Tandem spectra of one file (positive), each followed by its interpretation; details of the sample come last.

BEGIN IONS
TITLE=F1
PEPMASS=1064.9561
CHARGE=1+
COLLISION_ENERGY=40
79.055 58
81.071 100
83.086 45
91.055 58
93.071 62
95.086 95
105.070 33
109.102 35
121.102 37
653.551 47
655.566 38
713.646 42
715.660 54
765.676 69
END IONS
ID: Tentative composition C67H127NNaO6+. Another ion of the same compound would help confirm this. Observed at 12.0 min.
Peak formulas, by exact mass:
79.055 = C6H7+
81.071 = C6H9+
83.086 = C6H11+
91.055 = C7H7+
93.071 = C7H9+
95.086 = C7H11+
105.070 = C8H9+
109.102 = C8H13+
121.102 = C9H13+
653.551 = C41H74NaO4+
655.566 = C41H76NaO4+
713.646 = C45H86NaO4+
715.660 = C45H88NaO4+
765.676 = C49H90NaO4+

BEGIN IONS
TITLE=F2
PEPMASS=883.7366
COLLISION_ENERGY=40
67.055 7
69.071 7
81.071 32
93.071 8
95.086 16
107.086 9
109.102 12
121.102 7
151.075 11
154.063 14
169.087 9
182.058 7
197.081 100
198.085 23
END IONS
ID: [M+NH4]+ of C59H92O4; best candidate, uncertain: Ubiquinol, COc1c(O)c(C)c(CC=C(C)CCC=C(C)CCC=C(C)CCC=C(C)CCC=C(C)CCC=C(C)CCC=C(C)CCC=C(C)CCC=C(C)CCC=C(C)C)c(O)c1OC. What was isolated is the M+1 isotope of that ion. Observed at 9.1 min.

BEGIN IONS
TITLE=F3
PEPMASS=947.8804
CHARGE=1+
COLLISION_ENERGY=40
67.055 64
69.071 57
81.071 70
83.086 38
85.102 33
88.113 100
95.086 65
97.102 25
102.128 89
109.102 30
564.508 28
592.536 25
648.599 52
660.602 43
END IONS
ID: Ion formula C60H116NO6+; adduct and structure open. Likely class: Glycerolipids. What was isolated is the M+1 isotope of that ion. Observed at 11.7 min.

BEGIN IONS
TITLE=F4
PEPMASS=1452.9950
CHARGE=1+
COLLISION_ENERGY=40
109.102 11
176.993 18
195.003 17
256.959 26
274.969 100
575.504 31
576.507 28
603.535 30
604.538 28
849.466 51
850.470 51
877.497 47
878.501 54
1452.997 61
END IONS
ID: Tentative composition C79H146NaO17P2+. What was isolated is the M+1 isotope of that ion. Observed at 9.9 min.

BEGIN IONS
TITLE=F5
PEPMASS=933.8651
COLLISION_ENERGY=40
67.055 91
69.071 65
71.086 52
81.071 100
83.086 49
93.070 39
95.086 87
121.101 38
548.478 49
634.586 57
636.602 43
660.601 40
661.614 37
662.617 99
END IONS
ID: Ion formula C59H114NO6+; adduct and structure open. Likely class: Glycerolipids. What was isolated is the M+1 isotope of that ion. Observed at 11.9 min.

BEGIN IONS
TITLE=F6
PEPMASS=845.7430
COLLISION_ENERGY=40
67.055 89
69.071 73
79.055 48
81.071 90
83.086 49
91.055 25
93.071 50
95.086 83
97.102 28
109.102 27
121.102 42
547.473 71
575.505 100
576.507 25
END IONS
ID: Tentative composition C53H98NO6+. Observed at 10.1 min.

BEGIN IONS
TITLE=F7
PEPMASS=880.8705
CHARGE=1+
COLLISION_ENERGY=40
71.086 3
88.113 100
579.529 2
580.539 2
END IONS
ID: Tentative composition C56H114NO5+. Observed at 11.5 min.

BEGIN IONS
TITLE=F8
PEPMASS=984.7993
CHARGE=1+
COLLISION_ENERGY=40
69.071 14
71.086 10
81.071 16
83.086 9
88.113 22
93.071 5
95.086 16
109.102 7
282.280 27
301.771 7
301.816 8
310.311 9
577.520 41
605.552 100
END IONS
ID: Ion C57H111NO9P+, likely [M+H]+ of C57H110NO9P; structure open. A better scan would help confirm this. Observed at 9.2 min.
Structure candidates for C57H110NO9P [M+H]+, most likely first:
CCCCCCCCC=CCCCCCCCC(=O)OC(COC(=O)CCCCCCCCCCCCCCCCC)COP(=O)(O)OCCNC(=O)CCCCCCCCCCCCCCC: 34%
not listed: 66%
Peak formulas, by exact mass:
69.071 = C5H9+
71.086 = C5H11+
81.071 = C6H9+
83.086 = C6H11+
88.113 = C5H14N+
93.071 = C7H9+
95.086 = C7H11+
109.102 = C8H13+
310.311 = C20H40NO+
605.552 = C39H73O4+

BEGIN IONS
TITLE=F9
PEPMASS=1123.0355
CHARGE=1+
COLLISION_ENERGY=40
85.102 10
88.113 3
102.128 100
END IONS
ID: Tentative composition C71H137NNaO6+. Another ion of the same compound would help confirm this. Observed at 12.0 min.
Peak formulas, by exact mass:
85.102 = C6H13+
102.128 = C6H16N+

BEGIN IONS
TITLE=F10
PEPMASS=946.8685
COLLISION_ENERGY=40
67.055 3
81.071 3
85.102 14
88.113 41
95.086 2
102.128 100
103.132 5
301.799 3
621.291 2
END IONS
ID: Ion formula C60H114NO6+; adduct and structure open. What was isolated is the M+2 isotope of that ion. Observed at 11.4 min.

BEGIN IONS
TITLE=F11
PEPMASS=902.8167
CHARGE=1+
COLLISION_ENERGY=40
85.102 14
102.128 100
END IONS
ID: Ion formula C57H108NO6+; adduct and structure open. Observed at 9.7 min.
Peak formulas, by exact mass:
85.102 = C6H13+

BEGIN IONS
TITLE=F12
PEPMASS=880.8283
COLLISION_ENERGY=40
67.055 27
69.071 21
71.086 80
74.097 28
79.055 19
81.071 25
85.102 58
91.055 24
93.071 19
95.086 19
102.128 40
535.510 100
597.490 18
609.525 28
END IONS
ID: Low-mass fragments fit 102.128 C6H16N+, 95.086 C7H11+, 93.071 C7H9+, 91.055 C7H7+, 85.102 C6H13+, 81.071 C6H9+, 79.055 C6H7+, 74.097 C4H12N+, 71.086 C5H11+, 69.071 C5H9+, 67.055 C5H7+. The spectrum may be mixed. Observed at 10.5 min.

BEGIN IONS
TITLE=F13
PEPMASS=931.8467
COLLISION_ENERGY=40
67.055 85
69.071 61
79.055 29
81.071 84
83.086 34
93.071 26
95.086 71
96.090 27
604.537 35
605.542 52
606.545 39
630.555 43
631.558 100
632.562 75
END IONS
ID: Tentative composition C58H111N2O6+. Another ion of the same compound would help confirm this. Observed at 11.0 min.
Peak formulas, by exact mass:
67.055 = C5H7+
69.071 = C5H9+
79.055 = C6H7+
81.071 = C6H9+
83.086 = C6H11+
93.071 = C7H9+
95.086 = C7H11+
605.542 = C38H71NO4+•
631.558 = C40H73NO4+•

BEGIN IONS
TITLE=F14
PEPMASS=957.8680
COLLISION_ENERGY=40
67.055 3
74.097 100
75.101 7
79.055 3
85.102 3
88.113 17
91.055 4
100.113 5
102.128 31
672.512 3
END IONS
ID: Tentative composition C61H114NO6+. What was isolated is the M+1 isotope of that ion. Observed at 10.6 min.

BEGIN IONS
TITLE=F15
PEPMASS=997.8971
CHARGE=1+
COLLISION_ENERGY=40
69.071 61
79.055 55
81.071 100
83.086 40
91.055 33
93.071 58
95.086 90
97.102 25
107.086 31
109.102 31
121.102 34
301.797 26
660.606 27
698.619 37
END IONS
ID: Tentative composition C64H118NO6+. What was isolated is the M+1 isotope of that ion. Observed at 11.7 min.

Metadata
Source: Homo sapiens
MS platform: Thermo Q Exactive HF hybrid Orbitrap
Material: A549 cells
Strain: A549
Time: 4 days
Treatment: mock infection (DMEM only)
Project: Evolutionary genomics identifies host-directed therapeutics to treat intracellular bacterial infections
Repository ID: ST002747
